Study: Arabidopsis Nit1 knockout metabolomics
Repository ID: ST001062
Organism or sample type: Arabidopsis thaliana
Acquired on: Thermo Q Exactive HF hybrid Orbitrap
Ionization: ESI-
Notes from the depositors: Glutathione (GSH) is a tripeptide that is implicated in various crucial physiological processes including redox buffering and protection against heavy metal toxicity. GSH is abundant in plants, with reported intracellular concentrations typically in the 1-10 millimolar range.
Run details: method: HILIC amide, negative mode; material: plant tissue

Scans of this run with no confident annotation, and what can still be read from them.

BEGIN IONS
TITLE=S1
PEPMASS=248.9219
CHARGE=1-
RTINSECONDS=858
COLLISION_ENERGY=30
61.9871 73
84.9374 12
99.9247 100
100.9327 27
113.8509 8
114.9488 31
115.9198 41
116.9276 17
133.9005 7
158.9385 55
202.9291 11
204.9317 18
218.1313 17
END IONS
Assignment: Reads as inorganic or metal-containing ion. (p = 0.80)

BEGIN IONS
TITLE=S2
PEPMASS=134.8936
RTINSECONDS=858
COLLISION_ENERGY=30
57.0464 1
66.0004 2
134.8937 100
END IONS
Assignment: Reads as inorganic or metal-containing ion. This scan alone may not settle the call. (p = 0.62)

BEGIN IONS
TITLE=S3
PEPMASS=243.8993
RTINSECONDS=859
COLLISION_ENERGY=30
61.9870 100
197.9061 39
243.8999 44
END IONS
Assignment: Reads as inorganic or metal-containing ion. This scan alone may not settle the call. (p = 0.78)

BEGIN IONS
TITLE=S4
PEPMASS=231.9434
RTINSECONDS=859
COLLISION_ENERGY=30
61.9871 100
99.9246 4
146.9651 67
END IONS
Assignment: Reads as inorganic or metal-containing ion. (p = 0.80)

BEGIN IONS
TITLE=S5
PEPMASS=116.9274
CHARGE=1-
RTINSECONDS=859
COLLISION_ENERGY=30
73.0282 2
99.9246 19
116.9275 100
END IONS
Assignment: Reads as inorganic or metal-containing ion. This scan alone may not settle the call. (p = 0.77)

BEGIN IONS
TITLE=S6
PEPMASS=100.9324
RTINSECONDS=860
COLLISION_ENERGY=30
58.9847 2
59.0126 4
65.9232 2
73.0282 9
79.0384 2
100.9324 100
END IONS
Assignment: Formula: undetermined. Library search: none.

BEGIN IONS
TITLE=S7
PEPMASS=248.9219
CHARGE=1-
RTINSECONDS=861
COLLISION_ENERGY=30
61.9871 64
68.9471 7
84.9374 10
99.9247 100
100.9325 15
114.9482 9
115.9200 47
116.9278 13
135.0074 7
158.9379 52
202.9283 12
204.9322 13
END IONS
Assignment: Reads as inorganic or metal-containing ion. (p = 0.80)

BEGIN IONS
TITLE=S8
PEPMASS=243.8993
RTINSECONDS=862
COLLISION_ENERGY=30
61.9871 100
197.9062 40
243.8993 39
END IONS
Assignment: Reads as inorganic or metal-containing ion. (p = 0.65)
